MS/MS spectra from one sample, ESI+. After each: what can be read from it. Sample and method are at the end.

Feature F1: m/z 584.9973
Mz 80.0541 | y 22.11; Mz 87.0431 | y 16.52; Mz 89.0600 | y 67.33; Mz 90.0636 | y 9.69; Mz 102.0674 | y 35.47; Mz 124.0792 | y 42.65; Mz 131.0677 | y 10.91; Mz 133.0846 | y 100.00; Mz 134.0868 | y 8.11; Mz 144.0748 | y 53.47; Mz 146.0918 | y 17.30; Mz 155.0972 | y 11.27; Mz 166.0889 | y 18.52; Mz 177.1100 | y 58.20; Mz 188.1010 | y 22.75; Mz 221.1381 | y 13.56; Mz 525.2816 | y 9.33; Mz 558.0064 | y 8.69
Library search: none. Formula: undetermined. Small ions: 89.0600 C4H9O2+, 87.0431 C4H7O2+. Retention time: 4.3 min.

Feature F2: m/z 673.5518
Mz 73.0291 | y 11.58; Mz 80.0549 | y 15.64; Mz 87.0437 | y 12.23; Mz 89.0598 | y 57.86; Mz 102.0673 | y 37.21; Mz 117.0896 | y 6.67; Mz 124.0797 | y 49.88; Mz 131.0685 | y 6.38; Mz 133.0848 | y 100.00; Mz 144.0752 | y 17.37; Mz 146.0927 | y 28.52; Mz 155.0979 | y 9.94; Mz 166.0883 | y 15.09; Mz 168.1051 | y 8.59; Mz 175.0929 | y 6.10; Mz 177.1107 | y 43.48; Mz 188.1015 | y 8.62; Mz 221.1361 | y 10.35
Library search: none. Formula: undetermined. Small ions: 89.0598 C4H9O2+, 87.0437 C4H7O2+, 73.0291 C3H5O2+. Retention time: 4.9 min.

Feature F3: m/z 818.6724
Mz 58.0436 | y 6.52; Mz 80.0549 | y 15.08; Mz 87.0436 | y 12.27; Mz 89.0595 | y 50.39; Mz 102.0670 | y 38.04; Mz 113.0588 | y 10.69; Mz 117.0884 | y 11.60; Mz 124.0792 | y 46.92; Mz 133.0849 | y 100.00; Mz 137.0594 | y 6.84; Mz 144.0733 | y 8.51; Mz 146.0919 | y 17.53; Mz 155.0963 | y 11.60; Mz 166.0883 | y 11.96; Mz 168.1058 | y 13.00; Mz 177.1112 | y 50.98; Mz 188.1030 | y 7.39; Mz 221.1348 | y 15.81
Ion formula probably C46H92NO10+. (p = 0.55). Retention time: 4.9 min.
Fragment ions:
- 87.0436 C4H7O2+
- 113.0588 C6H9O2+
- 137.0594 C8H9O2+

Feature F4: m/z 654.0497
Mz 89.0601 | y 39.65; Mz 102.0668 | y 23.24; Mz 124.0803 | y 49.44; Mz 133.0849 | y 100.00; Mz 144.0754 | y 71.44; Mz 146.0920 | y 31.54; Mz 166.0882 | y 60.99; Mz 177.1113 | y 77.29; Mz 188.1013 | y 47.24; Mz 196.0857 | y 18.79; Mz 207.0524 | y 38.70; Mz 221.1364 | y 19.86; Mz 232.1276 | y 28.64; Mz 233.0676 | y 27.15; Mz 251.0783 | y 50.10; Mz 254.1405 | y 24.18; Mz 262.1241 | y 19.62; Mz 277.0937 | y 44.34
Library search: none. Formula: undetermined. Small ions: 89.0601 C4H9O2+. Retention time: 4.9 min.

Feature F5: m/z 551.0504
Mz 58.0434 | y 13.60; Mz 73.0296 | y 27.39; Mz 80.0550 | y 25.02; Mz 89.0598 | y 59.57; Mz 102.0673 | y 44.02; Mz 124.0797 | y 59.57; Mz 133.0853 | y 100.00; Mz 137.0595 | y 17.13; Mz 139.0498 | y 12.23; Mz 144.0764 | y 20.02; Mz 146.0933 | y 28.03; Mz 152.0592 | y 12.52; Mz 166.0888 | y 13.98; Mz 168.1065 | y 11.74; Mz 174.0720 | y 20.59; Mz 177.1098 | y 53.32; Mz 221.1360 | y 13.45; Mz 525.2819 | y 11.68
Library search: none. Formula: undetermined. Small ions: 89.0598 C4H9O2+, 73.0296 C3H5O2+. Retention time: 5.0 min.

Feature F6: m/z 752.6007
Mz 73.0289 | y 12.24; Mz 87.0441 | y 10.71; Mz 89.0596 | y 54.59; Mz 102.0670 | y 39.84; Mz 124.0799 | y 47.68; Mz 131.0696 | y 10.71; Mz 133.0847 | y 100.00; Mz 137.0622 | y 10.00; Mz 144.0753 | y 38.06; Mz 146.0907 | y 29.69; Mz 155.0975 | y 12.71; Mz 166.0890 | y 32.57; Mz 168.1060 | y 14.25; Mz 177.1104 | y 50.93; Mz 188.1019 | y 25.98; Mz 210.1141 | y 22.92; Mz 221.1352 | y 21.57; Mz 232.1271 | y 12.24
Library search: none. Formula: undetermined. Small ions: 89.0596 C4H9O2+, 87.0441 C4H7O2+, 73.0289 C3H5O2+. Retention time: 5.0 min.

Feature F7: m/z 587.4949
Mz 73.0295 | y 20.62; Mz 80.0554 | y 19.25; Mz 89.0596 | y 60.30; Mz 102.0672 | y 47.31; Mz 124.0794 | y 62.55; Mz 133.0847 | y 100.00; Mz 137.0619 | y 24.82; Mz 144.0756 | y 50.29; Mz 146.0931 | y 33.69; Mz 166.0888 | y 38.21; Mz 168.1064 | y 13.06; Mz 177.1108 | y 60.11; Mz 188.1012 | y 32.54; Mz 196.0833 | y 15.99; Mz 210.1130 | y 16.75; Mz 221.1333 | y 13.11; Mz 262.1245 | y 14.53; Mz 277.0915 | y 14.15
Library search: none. Formula: undetermined. Small ions: 89.0596 C4H9O2+, 73.0295 C3H5O2+. Retention time: 5.0 min.

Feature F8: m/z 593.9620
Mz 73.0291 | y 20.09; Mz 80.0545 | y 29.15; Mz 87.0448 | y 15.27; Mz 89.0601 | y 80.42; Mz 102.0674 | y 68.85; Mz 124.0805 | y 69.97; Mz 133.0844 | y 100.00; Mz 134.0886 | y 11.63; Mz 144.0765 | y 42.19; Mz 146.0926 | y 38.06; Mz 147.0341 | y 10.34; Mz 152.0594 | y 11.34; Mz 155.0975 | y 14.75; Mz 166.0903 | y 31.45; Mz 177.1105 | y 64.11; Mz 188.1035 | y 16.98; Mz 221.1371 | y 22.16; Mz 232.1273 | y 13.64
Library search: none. Formula: undetermined. Small ions: 89.0601 C4H9O2+, 87.0448 C4H7O2+, 73.0291 C3H5O2+. Retention time: 5.0 min.

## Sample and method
Species: Homo sapiens
Mass spectrometer: impact
Run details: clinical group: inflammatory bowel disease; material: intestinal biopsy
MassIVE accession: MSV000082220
